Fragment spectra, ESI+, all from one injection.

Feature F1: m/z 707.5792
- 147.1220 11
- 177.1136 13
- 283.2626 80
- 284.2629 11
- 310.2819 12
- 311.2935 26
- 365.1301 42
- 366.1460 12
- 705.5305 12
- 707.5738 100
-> No annotation. Elutes at 10.7 min.

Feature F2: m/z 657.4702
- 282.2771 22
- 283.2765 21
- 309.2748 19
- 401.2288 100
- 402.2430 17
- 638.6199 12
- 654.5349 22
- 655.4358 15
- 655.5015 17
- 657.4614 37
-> Ion formula probably C40H65O7+. A better scan would help confirm this. Elutes at 10.7 min.

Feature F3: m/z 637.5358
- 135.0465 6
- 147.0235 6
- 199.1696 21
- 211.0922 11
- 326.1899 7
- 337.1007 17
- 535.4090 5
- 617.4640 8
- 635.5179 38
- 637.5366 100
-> Ion formula probably C39H73O6+. A better scan would help confirm this. Elutes at 10.7 min.

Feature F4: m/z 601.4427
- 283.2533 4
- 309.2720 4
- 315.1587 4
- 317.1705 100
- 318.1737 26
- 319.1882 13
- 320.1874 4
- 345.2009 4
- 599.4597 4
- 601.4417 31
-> Ion formula probably C37H61O6+. A better scan would help confirm this. Some main peaks are unassigned, so the spectrum may be mixed. Elutes at 10.8 min.

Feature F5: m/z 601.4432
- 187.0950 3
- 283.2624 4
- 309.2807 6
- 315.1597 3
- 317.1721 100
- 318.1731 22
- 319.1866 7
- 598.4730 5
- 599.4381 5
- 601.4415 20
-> Ion formula probably C37H61O6+. A better scan would help confirm this. Elutes at 10.8 min.

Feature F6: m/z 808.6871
- 221.1374 3
- 283.2625 100 C18H35O2+
- 284.2667 16
- 285.2693 3
- 307.2598 8
- 308.2638 2
- 805.5776 2
- 808.6865 15 precursor
-> [M+NH4]+ of C45H90O10; a weak lead is CCCCCCCCCCCCCCCC(=O)OCCOCCOCCOCCOCCOCCOCCOCCOCCCCCCCCCCCCC or something close to it. A better scan would help confirm this. Confidence 0.65. Elutes at 10.8 min.
Structure candidates for C45H90O10 [M+NH4]+, most likely first: CCCCCCCCCCCCCCCC(=O)OCCOCCOCCOCCOCCOCCOCCOCCOCCCCCCCCCCCCC: 0.65; something else: 0.35

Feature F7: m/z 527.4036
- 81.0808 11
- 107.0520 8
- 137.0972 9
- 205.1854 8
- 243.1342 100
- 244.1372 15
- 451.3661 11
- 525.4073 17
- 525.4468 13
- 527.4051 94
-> Formula candidates: C29H55N2O6+ (score 0.16, explains 51%). Elutes at 10.9 min.

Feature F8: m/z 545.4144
- 199.1669 14
- 233.1160 6 C14H17O3+
- 259.1311 7
- 261.1451 100 C14H22NaO3+
- 262.1439 22
- 291.1922 7 C16H28NaO3+
- 337.1093 7
- 443.3500 6
- 543.3922 22
- 545.4196 32 precursor
-> Likely formula C32H58O5 ([M+Na]+, ion C32H58NaO5+). A better scan would help confirm this. Confidence 0.78. Elutes at 10.9 min.

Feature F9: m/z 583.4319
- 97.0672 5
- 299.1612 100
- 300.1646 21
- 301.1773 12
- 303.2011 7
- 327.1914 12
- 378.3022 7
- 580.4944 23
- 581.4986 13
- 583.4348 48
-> Ion formula probably C37H59O5+. A better scan would help confirm this. Some main peaks are unassigned, so the spectrum may be mixed. Elutes at 10.9 min.

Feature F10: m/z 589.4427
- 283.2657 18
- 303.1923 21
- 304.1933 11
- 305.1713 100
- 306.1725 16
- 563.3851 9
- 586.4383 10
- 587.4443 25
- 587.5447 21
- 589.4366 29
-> Unknown. Elutes at 10.9 min.

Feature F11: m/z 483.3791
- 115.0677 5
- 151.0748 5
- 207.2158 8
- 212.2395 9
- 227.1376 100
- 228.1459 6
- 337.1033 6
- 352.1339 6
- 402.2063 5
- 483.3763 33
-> Formula candidates: C27H51N2O5+ (score 0.08, explains 49%). Elutes at 11.0 min.

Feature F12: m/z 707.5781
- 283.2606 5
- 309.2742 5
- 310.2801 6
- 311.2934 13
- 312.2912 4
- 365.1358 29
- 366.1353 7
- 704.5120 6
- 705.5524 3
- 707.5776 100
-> Not annotated. Elutes at 11.0 min.

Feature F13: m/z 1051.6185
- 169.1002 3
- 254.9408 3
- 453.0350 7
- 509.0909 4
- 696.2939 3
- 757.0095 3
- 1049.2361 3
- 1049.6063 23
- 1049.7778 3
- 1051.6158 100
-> By mass alone: 169.1002 C13H13+. Elutes at 11.1 min.

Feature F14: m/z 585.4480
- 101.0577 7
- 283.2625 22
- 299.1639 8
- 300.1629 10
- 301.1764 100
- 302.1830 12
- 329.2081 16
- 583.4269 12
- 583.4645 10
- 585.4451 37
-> Ion formula probably C37H61O5+. A better scan would help confirm this. Some main peaks are unassigned, so the spectrum may be mixed. Elutes at 11.1 min.

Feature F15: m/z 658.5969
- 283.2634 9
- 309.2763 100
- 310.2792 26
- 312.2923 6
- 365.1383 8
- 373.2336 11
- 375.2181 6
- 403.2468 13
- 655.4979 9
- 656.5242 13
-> Formula candidates: C39H80NO6+ (score 0.12, explains 25%). Elutes at 11.1 min.

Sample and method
Species: Homo sapiens
MS platform: maXis
Study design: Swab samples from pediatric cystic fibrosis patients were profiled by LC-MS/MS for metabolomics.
Method: maXis LC-MS/MS
Clinical group: pediatric cystic fibrosis
Dataset: Pediatric CF samples
MassIVE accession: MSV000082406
